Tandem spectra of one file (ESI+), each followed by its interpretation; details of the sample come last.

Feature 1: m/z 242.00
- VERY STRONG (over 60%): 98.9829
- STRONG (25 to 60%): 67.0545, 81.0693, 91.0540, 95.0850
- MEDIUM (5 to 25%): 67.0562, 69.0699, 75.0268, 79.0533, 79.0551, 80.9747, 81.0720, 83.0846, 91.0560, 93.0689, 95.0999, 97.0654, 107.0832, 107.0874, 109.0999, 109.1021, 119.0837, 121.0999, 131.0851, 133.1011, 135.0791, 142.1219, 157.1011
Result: No formula scored well. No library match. Retention 13.7 min.

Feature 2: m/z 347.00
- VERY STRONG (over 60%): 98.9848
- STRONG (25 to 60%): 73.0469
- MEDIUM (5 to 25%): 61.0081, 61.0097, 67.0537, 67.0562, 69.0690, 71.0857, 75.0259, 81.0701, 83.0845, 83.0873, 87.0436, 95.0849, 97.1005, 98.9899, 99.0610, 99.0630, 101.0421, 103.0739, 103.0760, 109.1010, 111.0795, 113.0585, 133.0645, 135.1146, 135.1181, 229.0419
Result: Small ions: 133.0645 C9H9O+, 109.1010 C8H13+, 81.0701 C6H9+, 71.0857 C5H11+. No formula scored well. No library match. Retention 13.7 min.

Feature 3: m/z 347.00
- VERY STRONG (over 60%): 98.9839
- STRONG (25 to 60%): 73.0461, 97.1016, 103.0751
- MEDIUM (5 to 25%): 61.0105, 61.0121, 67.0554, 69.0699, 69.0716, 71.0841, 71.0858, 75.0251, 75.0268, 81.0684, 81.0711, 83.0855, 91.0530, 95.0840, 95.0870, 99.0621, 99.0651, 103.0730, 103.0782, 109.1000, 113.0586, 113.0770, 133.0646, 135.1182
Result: Small ions: 133.0646 C9H9O+, 103.0751 C5H11O2+, 97.1016 C7H13+, 83.0855 C6H11+, 71.0858 C5H11+, 69.0699 C5H9+. No formula scored well. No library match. Retention 13.7 min.

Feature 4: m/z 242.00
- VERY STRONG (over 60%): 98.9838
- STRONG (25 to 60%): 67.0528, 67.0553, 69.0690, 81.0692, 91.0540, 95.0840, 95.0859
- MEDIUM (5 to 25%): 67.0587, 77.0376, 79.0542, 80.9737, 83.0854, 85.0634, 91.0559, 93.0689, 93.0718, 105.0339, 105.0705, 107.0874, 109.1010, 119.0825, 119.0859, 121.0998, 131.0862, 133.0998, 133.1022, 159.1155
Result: No formula scored well. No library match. Retention 13.7 min.

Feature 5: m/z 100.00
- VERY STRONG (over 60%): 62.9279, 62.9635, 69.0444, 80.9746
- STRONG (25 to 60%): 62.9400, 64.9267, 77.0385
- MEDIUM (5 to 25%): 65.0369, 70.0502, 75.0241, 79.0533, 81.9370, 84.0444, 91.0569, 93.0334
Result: No formula scored well. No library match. Retention 13.7 min.

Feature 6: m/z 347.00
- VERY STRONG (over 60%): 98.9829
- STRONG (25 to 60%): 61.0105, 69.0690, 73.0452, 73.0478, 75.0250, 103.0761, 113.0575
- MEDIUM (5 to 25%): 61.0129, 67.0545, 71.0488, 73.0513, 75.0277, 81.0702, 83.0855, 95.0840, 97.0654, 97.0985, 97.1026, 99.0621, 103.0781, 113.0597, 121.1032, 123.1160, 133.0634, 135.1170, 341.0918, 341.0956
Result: Small ions: 135.1170 C10H15+, 113.0597 C6H9O2+, 83.0855 C6H11+, 81.0702 C6H9+, 71.0488 C4H7O+, 67.0545 C5H7+. No formula scored well. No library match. Retention 13.7 min.

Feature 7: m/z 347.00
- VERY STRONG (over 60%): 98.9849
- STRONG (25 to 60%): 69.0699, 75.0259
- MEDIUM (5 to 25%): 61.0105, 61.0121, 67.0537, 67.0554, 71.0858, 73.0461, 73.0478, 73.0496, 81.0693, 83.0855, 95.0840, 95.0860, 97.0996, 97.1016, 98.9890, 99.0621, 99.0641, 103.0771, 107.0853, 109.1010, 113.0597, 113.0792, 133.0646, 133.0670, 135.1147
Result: Small ions: 133.0646 C9H9O+, 113.0597 C6H9O2+, 109.1010 C8H13+, 107.0853 C8H11+, 97.1016 C7H13+, 95.0860 C7H11+, 83.0855 C6H11+, 71.0858 C5H11+, 69.0699 C5H9+. No formula scored well. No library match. Retention 13.7 min.

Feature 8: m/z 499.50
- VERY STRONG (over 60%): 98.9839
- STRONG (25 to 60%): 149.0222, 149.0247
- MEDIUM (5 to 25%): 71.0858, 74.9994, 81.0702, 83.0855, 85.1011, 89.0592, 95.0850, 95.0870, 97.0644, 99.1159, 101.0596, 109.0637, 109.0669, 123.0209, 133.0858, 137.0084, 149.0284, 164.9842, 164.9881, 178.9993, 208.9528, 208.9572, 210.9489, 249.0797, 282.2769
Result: Small ions: 133.0858 C6H13O3+, 101.0596 C5H9O2+, 85.1011 C6H13+, 83.0855 C6H11+, 81.0702 C6H9+, 71.0858 C5H11+. No formula scored well. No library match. Retention 13.7 min.

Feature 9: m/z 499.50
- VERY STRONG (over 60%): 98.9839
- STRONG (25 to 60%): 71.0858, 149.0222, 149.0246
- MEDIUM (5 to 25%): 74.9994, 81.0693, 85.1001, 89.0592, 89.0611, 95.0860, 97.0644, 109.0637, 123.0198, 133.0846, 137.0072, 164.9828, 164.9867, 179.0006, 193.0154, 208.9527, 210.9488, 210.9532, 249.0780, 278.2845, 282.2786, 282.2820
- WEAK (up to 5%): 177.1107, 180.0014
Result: Small ions: 95.0860 C7H11+, 71.0858 C5H11+. No formula scored well. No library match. Retention 13.7 min.

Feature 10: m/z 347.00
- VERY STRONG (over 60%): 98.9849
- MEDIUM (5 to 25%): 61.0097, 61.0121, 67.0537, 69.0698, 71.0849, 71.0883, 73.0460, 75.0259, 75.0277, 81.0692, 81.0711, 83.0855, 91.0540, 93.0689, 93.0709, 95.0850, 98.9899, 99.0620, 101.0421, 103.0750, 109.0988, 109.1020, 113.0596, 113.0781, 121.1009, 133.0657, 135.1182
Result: Small ions: 121.1009 C9H13+, 113.0596 C6H9O2+, 103.0750 C5H11O2+, 91.0540 C7H7+, 83.0855 C6H11+, 69.0698 C5H9+. No formula scored well. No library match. Retention 13.7 min.

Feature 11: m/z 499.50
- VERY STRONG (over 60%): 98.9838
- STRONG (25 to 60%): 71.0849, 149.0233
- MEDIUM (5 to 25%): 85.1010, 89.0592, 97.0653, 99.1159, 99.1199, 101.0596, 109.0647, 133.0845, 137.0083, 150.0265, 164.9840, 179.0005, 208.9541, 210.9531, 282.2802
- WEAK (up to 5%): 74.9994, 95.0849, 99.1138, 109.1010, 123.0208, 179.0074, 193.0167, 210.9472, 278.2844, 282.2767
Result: Small ions: 109.0647 C7H9O+, 101.0596 C5H9O2+, 97.0653 C6H9O+, 85.1010 C6H13+. No formula scored well. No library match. Retention 13.7 min.

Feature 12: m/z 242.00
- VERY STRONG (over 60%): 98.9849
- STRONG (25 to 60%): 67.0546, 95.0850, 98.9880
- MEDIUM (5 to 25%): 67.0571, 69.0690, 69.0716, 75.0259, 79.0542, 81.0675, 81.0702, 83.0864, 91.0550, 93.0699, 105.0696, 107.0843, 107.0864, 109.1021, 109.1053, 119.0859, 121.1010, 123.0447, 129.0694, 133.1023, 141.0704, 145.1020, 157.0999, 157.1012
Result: No formula scored well. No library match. Retention 13.7 min.

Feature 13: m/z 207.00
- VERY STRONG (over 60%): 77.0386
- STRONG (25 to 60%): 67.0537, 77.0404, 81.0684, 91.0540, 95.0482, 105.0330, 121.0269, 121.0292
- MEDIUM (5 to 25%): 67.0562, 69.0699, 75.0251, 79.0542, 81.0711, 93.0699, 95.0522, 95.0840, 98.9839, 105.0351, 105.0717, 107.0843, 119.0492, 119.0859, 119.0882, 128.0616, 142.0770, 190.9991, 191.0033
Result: No formula scored well. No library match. Retention 13.7 min.

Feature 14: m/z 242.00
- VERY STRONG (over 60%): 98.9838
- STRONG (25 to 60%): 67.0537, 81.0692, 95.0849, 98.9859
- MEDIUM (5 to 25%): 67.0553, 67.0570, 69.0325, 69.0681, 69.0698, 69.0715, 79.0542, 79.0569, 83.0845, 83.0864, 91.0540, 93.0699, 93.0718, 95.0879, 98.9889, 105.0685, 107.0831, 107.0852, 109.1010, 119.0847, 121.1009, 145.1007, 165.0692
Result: No formula scored well. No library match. Retention 13.7 min.

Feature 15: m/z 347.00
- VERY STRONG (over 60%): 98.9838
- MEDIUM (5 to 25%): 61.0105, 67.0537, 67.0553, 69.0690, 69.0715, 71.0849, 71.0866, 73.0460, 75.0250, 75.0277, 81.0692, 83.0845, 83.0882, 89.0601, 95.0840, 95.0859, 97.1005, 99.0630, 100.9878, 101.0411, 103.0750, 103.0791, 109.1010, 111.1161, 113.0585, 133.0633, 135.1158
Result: Small ions: 109.1010 C8H13+, 103.0750 C5H11O2+, 95.0859 C7H11+, 89.0601 C4H9O2+. No formula scored well. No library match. Retention 13.7 min.

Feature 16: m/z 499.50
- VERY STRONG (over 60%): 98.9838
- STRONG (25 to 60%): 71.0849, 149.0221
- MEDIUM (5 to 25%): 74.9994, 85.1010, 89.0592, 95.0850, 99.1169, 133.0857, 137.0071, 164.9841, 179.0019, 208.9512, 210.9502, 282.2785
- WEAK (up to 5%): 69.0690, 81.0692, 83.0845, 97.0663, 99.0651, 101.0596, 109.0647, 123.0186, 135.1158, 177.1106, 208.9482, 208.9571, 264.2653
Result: Small ions: 133.0857 C6H13O3+, 99.1169 C7H15+, 85.1010 C6H13+. No formula scored well. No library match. Retention 13.7 min.

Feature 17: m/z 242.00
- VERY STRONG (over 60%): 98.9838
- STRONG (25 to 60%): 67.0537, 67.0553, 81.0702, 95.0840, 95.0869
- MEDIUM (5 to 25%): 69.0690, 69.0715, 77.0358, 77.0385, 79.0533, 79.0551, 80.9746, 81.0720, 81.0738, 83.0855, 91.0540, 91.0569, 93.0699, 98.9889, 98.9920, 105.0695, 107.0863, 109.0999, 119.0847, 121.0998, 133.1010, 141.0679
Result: No formula scored well. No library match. Retention 13.7 min.

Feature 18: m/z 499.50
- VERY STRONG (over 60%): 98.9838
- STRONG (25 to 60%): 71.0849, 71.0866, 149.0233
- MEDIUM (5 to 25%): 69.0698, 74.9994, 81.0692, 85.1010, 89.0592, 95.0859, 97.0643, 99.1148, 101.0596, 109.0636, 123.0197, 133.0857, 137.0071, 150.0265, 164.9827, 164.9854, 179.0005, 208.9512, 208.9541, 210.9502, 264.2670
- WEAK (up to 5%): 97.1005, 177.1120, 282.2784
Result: Small ions: 133.0857 C6H13O3+, 101.0596 C5H9O2+, 95.0859 C7H11+, 85.1010 C6H13+, 69.0698 C5H9+. Possible markers: 133.0857 (polyethylene glycol unit). No formula scored well. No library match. Retention 13.7 min.

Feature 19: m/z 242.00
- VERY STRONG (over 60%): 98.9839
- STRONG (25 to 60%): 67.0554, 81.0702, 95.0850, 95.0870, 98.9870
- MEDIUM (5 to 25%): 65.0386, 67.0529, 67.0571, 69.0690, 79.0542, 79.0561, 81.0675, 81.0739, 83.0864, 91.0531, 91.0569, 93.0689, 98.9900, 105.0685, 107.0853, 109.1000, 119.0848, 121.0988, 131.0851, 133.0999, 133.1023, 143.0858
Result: No formula scored well. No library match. Retention 13.7 min.

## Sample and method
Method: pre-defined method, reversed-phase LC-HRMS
Run type: blank
